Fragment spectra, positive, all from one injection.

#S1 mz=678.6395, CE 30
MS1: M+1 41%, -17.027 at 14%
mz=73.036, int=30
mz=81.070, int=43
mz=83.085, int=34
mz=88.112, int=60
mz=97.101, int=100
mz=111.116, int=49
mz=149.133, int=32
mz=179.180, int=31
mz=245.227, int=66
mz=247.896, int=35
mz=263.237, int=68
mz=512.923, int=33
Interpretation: Best ion formula, uncertain: C43H84NO4+. A better scan would help confirm this. tR 1189 s.
Assigned peaks: 263.237 C18H31O+ | 245.227 C18H29+ | 179.180 C13H23+ | 149.133 C11H17+ | 111.116 C8H15+ | 97.101 C7H13+ | 83.085 C6H11+ | 81.070 C6H9+

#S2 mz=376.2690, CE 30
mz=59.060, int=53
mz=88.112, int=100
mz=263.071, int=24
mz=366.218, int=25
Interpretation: Best ion formula, uncertain: C19H38NO6+. A better scan would help confirm this. Much of the strong signal is not assigned to this ion. The spectrum may be mixed. tR 1189 s.

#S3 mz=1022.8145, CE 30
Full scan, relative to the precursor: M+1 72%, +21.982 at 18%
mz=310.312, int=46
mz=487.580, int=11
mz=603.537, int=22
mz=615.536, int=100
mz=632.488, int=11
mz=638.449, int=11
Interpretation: Best ion formula, uncertain: C60H113NO9P+. tR 1189 s.

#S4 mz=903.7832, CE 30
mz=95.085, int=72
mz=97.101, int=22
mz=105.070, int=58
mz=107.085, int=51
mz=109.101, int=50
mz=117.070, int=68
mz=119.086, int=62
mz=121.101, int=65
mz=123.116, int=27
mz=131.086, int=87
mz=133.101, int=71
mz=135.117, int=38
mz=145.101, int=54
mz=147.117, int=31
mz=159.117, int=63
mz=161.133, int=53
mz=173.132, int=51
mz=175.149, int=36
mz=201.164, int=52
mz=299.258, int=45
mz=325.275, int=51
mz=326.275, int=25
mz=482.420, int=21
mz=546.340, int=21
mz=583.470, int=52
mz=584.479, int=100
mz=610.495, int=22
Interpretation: Composition C56H104NO7+; not identified further. The selected precursor is its M+1 isotope peak. The spectrum may be mixed. tR 1189 s.

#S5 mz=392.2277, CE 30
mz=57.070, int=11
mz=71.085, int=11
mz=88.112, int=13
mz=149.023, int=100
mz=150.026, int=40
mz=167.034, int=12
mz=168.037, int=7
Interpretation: Best ion formula, uncertain: C18H34NO8+. This spectrum alone may not be enough to confirm it. The spectrum may be mixed. tR 1189 s.
Assigned peaks: 167.034 C8H7O4+ | 149.023 C8H5O3+ | 71.085 C5H11+ | 57.070 C4H9+

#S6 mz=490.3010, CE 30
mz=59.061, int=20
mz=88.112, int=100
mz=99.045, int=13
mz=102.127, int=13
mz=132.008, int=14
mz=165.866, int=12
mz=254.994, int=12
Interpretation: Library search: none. Formula: undetermined. By mass alone: 102.127 C6H16N+, 88.112 C5H14N+, 59.061 C2H7N2+. The spectrum may be mixed. tR 1189 s.

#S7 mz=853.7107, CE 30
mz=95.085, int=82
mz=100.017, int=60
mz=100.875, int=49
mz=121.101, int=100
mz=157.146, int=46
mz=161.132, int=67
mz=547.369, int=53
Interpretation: Best ion formula, uncertain: C54H94NO6+. The selected precursor is its M+1 isotope peak. tR 1189 s.

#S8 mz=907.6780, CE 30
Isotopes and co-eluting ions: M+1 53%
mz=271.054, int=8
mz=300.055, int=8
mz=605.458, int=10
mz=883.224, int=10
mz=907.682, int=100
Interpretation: Best ion formula, uncertain: C58H92NaO6+. tR 1189 s.

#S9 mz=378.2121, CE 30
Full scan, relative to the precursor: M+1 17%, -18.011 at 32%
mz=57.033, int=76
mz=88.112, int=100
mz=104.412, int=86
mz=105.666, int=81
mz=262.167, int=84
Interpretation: Best ion formula, uncertain: C17H32NO8+. A better scan would help confirm this. tR 1190 s.

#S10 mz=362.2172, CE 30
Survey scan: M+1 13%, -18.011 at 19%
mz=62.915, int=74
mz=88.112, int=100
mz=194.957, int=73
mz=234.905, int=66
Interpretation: Best ion formula, uncertain: C17H32NO7+. A better scan would help confirm this. Much of the strong signal is not assigned to this ion. tR 1190 s.

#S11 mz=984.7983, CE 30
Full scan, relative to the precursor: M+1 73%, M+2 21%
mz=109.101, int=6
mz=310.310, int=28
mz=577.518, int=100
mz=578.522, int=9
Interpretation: [M+H]+ of C57H110NO9P; a weak lead is CCCCCCCCC=CCCCCCCCCCCCCCC(=O)OC(COC(=O)CCCCCCCCC)COP(=O)(O)OCCNC(=O)CCCCCCCCCCCCCCCCC or something close to it. Class: Glycerophospholipids. tR 1190 s.
Structure candidates for C57H110NO9P [M+H]+, most likely first: CCCCCCCCC=CCCCCCCCC(=O)OC(COC(=O)CCCCCCCCCCCCCCC)COP(=O)(O)OCCNC(=O)CCCCCCCCCCCCCCCCC (0.30) | CCCCCCC=CCCCCCCCCCC(=O)OCC(COP(=O)(O)OCCNC(=O)CCCCCCCCCCCCCCCCC)OC(=O)CCCCCCCCCCCCCCC (0.17) | CCCCCCCCC=CCCCCCCCCCCCCCCCC(=O)OC(COC(=O)CCCCCCC)COP(=O)(O)OCCNC(=O)CCCCCCCCCCCCCCCCC (0.04) | CCCCCCCCC=CCCCCCCCCCCCCCC(=O)OC(COC(=O)CCCCCCCCC)COP(=O)(O)OCCNC(=O)CCCCCCCCCCCCCCCCC (0.04) | not listed (0.45)
Assigned peaks: 577.518 C37H69O4+ | 310.310 C20H40NO+ | 109.101 C8H13+

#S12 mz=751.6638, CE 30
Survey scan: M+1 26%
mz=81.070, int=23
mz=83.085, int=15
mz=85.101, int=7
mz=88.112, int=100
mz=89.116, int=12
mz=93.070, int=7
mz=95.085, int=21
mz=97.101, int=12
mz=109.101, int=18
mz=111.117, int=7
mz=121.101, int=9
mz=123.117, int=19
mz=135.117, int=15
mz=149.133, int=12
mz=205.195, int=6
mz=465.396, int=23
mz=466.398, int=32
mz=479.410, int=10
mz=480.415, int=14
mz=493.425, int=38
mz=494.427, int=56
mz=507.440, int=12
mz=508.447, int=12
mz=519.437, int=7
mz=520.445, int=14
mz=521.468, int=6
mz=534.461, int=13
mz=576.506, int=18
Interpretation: Composition C46H88NO6+; not identified further. The selected precursor is its M+1 isotope peak. tR 1190 s.

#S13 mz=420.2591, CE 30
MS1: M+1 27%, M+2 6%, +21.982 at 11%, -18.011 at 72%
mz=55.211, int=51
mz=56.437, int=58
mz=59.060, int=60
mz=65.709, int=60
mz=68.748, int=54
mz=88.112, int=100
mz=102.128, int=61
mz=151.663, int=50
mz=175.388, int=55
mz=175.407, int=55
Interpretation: Best ion formula, uncertain: C20H38NO8+. A better scan would help confirm this. Much of the strong signal is not assigned to this ion. tR 1190 s.

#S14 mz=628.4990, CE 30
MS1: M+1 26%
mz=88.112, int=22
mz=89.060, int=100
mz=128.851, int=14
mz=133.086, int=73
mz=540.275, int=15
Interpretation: Best ion formula, uncertain: C32H70NO10+. tR 1190 s.
Assigned peaks: 133.086 C6H13O3+ | 89.060 C4H9O2+

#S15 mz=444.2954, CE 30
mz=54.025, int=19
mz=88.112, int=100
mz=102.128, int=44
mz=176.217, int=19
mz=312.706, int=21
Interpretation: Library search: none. Tentative formulas, best first: C23H42NO7+ (56% of fragment height). Assuming C23H42NO7+: peaks explained: 102.128 C6H16N+, 88.112 C5H14N+. The spectrum may be mixed. tR 1190 s.

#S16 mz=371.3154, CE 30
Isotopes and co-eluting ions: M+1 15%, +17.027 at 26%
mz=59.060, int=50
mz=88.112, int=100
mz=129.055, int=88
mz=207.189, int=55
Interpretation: Best ion formula, uncertain: C22H43O4+. A better scan would help confirm this. Much of the strong signal is not assigned to this ion. tR 1190 s.

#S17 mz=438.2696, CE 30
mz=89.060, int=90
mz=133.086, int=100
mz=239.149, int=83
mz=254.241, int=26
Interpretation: Best ion formula, uncertain: C20H40NO9+. This ion alone may not settle the call. The spectrum may be mixed. tR 1190 s.
Assigned peaks: 239.149 C10H23O6+ (C10H17NO3 lost) | 133.086 C6H13O3+ | 89.060 C4H9O2+

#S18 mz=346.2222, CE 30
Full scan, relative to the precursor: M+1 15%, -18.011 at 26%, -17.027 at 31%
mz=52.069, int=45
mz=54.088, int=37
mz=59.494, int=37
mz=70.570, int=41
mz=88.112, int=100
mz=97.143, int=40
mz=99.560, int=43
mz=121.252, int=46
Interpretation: Best ion formula, uncertain: C17H32NO6+. A better scan would help confirm this. Much of the strong signal is not assigned to this ion. tR 1191 s.

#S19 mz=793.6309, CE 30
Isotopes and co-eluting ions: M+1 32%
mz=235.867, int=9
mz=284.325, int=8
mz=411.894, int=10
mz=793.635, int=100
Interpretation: Composition C49H86NaO6+; not identified further. This ion alone may not settle the call. tR 1192 s.

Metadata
Organism or sample type: Caenorhabditis elegans
Mass spectrometer: Thermo Orbitrap ID-X Tribrid
Method: positive mode lipidomics, C18
Medium: NGM plates with OP50, 51 mM NaCl
Genotype: osm-8(dr170) mutant
Material: whole worms (day 1 adults)
Time: day 1 adult
Sample: sample source: C.Elegans tissue
Project: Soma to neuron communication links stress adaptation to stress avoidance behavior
